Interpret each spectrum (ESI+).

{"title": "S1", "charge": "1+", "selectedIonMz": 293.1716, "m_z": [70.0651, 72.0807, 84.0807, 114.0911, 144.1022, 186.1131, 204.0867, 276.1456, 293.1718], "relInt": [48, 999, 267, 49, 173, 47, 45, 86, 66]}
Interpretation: Ion formula probably C12H25N2O6+. A better scan would help confirm this. Estimated probability 0.71. Eluted at 42 s.
Assigned peaks: 70.0651 C4H8N+; 72.0807 C4H10N+; 84.0807 C5H10N+; 114.0911 C6H12NO+ (loss of C6H13NO5); 144.1022 C7H14NO2+ (loss of C5H11NO4); 186.1131 C9H16NO3+ (loss of C3H9NO3); 204.0867 C8H14NO5+ (loss of C4H11NO); 293.1718 C12H25N2O6+ precursor
Chance of each structure for C12H24N2O6 [M+H]+: CC(=O)NCCCCNCC(=O)C(O)C(O)C(O)CO (in silico) (0.10); none of these (0.90)

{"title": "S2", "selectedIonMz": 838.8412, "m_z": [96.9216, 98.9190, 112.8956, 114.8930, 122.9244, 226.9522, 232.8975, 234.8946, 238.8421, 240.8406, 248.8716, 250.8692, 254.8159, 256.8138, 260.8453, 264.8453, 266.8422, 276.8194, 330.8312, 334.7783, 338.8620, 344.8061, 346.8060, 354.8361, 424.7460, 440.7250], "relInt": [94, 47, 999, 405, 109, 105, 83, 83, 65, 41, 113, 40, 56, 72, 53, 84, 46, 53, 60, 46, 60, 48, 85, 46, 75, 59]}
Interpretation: Probably not a sample metabolite as such: salt cluster ion, C12H12O24Na13+. A better scan would help confirm this. Estimated probability 0.70. Eluted at 47 s.

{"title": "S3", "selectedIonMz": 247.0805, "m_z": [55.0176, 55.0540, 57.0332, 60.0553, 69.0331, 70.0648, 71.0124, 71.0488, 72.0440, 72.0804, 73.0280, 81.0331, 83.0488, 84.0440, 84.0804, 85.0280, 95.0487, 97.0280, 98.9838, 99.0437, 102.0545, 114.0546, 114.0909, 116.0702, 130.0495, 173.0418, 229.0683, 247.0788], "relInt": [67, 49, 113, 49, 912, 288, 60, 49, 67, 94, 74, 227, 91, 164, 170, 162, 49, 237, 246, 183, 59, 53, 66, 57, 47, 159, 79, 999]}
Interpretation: Precursor loses C6H10O5 to 85.0280. Low-mass fragments fit 130.0495 C5H8NO3+, 116.0702 C5H10NO2+, 114.0546 C5H8NO2+, 102.0545 C4H8NO2+, 85.0280 C4H5O2+, 84.0804 C5H10N+, 84.0440 C4H6NO+, 73.0280 C3H5O2+, 72.0804 C4H10N+, 72.0440 C3H6NO+, 71.0124 C3H3O2+, 70.0648 C4H8N+, 57.0332 C3H5O+, 55.0540 C4H7+, 55.0176 C3H3O+. Possible markers: 84.0804 (lysine or pipecolate immonium), 84.0440 (glutamate or glutamine fragment), 70.0648 (proline immonium). Tentative formulas, best first: C9H12N4NaO3+, score 0.13. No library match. Eluted at 51 s.

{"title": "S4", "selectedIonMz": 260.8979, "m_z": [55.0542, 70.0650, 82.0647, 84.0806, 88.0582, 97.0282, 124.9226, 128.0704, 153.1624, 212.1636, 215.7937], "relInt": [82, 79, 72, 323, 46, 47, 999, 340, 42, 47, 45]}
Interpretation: Low-mass fragments fit 55.0542 C4H7+. No confident formula. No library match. Eluted at 45 s.

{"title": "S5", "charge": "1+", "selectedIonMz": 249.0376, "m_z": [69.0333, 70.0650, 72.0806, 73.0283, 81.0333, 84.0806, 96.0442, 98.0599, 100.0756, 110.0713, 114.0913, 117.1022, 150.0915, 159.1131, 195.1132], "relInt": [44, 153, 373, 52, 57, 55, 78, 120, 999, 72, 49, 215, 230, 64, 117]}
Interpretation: Low-mass fragments fit 110.0713 C5H8N3+, 100.0756 C5H10NO+, 98.0599 C5H8NO+, 96.0442 C5H6NO+, 81.0333 C5H5O+, 73.0283 C3H5O2+, 72.0806 C4H10N+, 70.0650 C4H8N+. Possible markers: 70.0650 (proline immonium). No confident formula. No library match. Eluted at 49 s.

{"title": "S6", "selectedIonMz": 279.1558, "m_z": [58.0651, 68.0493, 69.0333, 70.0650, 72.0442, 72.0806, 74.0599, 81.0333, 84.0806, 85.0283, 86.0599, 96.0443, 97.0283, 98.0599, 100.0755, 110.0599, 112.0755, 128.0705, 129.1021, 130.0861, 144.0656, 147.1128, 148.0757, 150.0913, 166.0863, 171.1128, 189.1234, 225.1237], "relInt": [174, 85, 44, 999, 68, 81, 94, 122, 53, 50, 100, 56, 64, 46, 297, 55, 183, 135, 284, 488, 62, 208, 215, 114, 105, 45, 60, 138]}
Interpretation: C11H23N2O6+; most likely C11H22N2O6 as [M+H]+. No structure assigned. Class: Carboxylic acids and derivatives. A better scan would help confirm this. Estimated probability 0.88. Eluted at 50 s.
Assigned peaks: 58.0651 C3H8N+; 68.0493 C4H6N+; 69.0333 C4H5O+; 70.0650 C4H8N+; 72.0442 C3H6NO+; 72.0806 C4H10N+; 74.0599 C3H8NO+; 81.0333 C5H5O+ (loss of C6H18N2O5); 84.0806 C5H10N+ (loss of C6H13NO6); 85.0283 C4H5O2+ (loss of C7H18N2O4); 86.0599 C4H8NO+ (loss of C7H15NO5); 96.0443 C5H6NO+ (loss of C6H17NO5); 97.0283 C5H5O2+ (loss of C6H18N2O4); 98.0599 C5H8NO+ (loss of C6H15NO5); 100.0755 C5H10NO+ (loss of C6H13NO5); 110.0599 C6H8NO+ (loss of C5H15NO5); 112.0755 C6H10NO+ (loss of C5H13NO5); 128.0705 C6H10NO2+ (loss of C5H13NO4); 129.1021 C6H13N2O+ (loss of C5H10O5); 130.0861 C6H12NO2+ (loss of C5H11NO4); 144.0656 C6H10NO3+ (loss of C5H13NO3); 147.1128 C6H15N2O2+ (loss of C5H8O4); 148.0757 C9H10NO+ (loss of C2H13NO5); 150.0913 C9H12NO+ (loss of C2H11NO5); 166.0863 C9H12NO2+ (loss of C2H11NO4); 171.1128 C8H15N2O2+ (loss of C3H8O4); 189.1234 C8H17N2O3+ (loss of C3H6O3); 225.1237 C11H17N2O3+ (loss of 3 H2O)
Chance of each structure for C11H22N2O6 [M+H]+: NC(CCCCNCC(=O)C(O)C(O)CO)C(=O)O (0.32); NC(CCCCNCC1(O)OCC(O)C1O)C(=O)O (0.19); none of these (0.49)

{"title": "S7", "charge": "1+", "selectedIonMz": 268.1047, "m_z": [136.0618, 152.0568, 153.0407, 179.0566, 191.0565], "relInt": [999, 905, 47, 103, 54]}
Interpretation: Tentatively Adenosine, Nc1ncnc2c1ncn2C1OC(CO)C(O)C1O (C10H13N5O4, [M+H]+). Class: Purine nucleosides. Estimated probability 0.64. Eluted at 52 s.
Assigned peaks: 136.0618 C5H6N5+ (loss of C5H8O4); 152.0568 C5H6N5O+ (loss of C5H8O3); 153.0407 C5H5N4O2+ (loss of C5H9NO2); 179.0566 C7H7N4O2+ (loss of C3H7NO2); 191.0565 C8H7N4O2+ (loss of C2H7NO2)
Chance of each structure for C10H13N5O4 [M+H]+: Adenosine, Nc1ncnc2c1ncn2C1OC(CO)C(O)C1O (0.64); none of these (0.36)

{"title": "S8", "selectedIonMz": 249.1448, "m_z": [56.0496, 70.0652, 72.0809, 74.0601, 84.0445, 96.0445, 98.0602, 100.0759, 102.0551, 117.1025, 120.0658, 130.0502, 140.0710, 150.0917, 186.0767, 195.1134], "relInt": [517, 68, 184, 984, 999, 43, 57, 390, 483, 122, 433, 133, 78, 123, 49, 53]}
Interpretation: Ion formula probably C10H21N2O5+. Estimated probability 0.73. Eluted at 50 s.
Assigned peaks: 56.0496 C3H6N+ (loss of C7H15NO5); 70.0652 C4H8N+ (loss of C6H13NO5); 72.0809 C4H10N+ (loss of C6H11NO5); 74.0601 C3H8NO+ (loss of C7H13NO4); 84.0445 C4H6NO+ (loss of C6H15NO4); 96.0445 C5H6NO+ (loss of C5H15NO4); 98.0602 C5H8NO+ (loss of C5H13NO4); 100.0759 C5H10NO+ (loss of C5H11NO4); 102.0551 C4H8NO2+ (loss of C6H13NO3); 117.1025 C5H13N2O+ (loss of C5H8O4); 120.0658 C4H10NO3+ (loss of C6H11NO2); 130.0502 C5H8NO3+ (loss of C5H13NO2); 140.0710 C7H10NO2+ (loss of C3H11NO3); 150.0917 C9H12NO+ (loss of CH9NO4); 186.0767 C8H12NO4+ (loss of C2H9NO); 195.1134 C10H15N2O2+ (loss of 3 H2O)

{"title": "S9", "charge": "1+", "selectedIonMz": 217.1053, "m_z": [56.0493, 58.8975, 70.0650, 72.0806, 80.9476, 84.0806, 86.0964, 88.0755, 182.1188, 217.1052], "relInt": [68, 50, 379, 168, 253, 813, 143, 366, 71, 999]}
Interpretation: Low-mass fragments fit 88.0755 C4H10NO+, 86.0964 C5H12N+, 84.0806 C5H10N+, 72.0806 C4H10N+, 70.0650 C4H8N+, 56.0493 C3H6N+. Possible markers: 86.0964 (leucine or isoleucine immonium), 84.0806 (lysine or pipecolate immonium), 70.0650 (proline immonium). No confident formula. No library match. Eluted at 44 s.

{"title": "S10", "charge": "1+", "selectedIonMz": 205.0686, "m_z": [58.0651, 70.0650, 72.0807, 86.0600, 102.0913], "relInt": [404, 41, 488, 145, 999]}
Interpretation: Low-mass fragments fit 86.0600 C4H8NO+, 58.0651 C3H8N+. No confident formula. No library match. Eluted at 52 s.

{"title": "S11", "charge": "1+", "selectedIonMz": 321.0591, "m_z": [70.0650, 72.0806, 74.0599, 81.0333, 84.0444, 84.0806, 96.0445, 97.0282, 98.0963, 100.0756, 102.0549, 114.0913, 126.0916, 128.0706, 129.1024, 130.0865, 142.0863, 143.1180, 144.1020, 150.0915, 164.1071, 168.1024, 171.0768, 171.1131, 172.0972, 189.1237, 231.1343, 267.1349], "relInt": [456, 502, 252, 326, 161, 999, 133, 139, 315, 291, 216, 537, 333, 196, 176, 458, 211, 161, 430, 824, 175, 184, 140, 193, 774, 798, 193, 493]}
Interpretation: Low-mass fragments fit 172.0972 C8H14NO3+, 171.0768 C7H11N2O3+, 144.1020 C7H14NO2+, 142.0863 C7H12NO2+, 130.0865 C6H12NO2+, 129.1024 C6H13N2O+, 128.0706 C6H10NO2+, 114.0913 C6H12NO+, 102.0549 C4H8NO2+, 100.0756 C5H10NO+, 98.0963 C6H12N+, 97.0282 C5H5O2+, 96.0445 C5H6NO+, 84.0806 C5H10N+, 84.0444 C4H6NO+, 81.0333 C5H5O+, 74.0599 C3H8NO+, 72.0806 C4H10N+, 70.0650 C4H8N+. Possible markers: 84.0806 (lysine or pipecolate immonium), 84.0444 (glutamate or glutamine fragment), 70.0650 (proline immonium). No confident formula. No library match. Eluted at 52 s.

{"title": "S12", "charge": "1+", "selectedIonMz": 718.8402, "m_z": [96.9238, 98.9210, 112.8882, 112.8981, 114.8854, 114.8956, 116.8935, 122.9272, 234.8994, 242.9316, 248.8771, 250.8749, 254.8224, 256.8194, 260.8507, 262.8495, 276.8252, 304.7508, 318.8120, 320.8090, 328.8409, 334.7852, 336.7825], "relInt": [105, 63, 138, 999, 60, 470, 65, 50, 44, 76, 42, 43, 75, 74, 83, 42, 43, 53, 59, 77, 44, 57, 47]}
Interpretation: Probably not a sample metabolite as such: salt cluster ion, C10H10O20Na10K+. A better scan would help confirm this. Estimated probability 0.79. Eluted at 47 s.

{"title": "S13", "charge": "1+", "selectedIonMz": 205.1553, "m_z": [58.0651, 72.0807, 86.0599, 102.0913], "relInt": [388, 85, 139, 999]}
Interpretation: C9H21N2O3+; most likely C9H20N2O3 as [M+H]+. No structure assigned. Estimated probability 0.85. Eluted at 53 s.
Assigned peaks: 58.0651 C3H8N+ (loss of C6H13NO3); 72.0807 C4H10N+ (loss of C5H11NO3); 86.0599 C4H8NO+ (loss of C5H13NO2); 102.0913 C5H12NO+ (loss of C4H9NO2)

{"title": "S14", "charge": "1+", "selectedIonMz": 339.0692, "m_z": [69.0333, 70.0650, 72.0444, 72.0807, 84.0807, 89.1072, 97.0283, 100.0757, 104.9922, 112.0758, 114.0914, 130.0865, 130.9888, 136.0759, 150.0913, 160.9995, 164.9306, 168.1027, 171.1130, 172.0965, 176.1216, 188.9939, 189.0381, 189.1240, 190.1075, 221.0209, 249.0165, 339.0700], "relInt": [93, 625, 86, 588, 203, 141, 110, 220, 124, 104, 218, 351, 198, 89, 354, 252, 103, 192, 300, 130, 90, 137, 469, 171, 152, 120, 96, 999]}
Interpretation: Low-mass fragments fit 136.0759 C8H10NO+, 130.0865 C6H12NO2+, 114.0914 C6H12NO+, 112.0758 C6H10NO+, 100.0757 C5H10NO+, 97.0283 C5H5O2+, 89.1072 C4H13N2+, 84.0807 C5H10N+, 72.0807 C4H10N+, 72.0444 C3H6NO+, 70.0650 C4H8N+, 69.0333 C4H5O+. Possible markers: 84.0807 (lysine or pipecolate immonium), 70.0650 (proline immonium). No confident formula. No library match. Eluted at 49 s.

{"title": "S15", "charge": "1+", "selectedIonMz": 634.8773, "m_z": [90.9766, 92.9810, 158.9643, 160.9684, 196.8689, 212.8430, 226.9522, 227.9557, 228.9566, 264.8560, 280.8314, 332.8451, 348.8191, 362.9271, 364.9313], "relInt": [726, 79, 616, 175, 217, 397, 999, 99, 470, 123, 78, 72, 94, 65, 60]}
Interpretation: Reads as inorganic or metal-containing ion. Estimated probability 0.80. Eluted at 45 s.

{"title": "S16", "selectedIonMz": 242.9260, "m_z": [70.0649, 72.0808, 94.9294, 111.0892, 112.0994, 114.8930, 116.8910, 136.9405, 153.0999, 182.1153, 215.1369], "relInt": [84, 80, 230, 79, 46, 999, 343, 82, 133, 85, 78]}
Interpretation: No confident formula. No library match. Eluted at 48 s.

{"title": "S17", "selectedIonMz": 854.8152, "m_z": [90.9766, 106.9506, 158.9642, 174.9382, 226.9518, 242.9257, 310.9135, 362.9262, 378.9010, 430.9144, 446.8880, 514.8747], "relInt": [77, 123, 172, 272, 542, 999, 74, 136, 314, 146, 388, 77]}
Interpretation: Probably not a sample metabolite as such: salt cluster ion, C12H12O24Na12K+. Estimated probability 0.93. Eluted at 46 s.

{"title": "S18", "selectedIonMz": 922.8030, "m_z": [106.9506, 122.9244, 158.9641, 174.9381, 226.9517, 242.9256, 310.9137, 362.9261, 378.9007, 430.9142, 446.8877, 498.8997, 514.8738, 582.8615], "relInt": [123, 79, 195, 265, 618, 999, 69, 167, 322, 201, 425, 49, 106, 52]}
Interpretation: Probably not a sample metabolite as such: salt cluster ion, C13H9O22F6Na11K+. Estimated probability 0.90. Eluted at 46 s.

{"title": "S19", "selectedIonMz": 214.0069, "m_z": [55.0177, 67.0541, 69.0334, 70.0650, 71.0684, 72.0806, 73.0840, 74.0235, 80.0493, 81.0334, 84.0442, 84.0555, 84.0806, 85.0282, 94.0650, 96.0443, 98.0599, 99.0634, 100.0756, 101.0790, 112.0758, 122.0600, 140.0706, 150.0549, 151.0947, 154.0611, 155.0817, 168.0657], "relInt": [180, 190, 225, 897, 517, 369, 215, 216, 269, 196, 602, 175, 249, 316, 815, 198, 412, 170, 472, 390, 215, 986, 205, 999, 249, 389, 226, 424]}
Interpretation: No confident formula. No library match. Eluted at 50 s.

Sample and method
Sample origin: Burkholderia
Mass spectrometer: Orbitrap ID-X
Study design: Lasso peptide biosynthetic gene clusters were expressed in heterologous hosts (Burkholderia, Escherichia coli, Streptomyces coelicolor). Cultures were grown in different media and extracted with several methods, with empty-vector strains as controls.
Preparation in this study: Culture extracts made by butanol extraction, XAD resin adsorption or methanol pellet extraction; non-targeted LC-MS/MS on an Orbitrap ID-X.
Sample: extract: butanol; medium: M20; method: Orbitrap ID-X LC-MS/MS
Study: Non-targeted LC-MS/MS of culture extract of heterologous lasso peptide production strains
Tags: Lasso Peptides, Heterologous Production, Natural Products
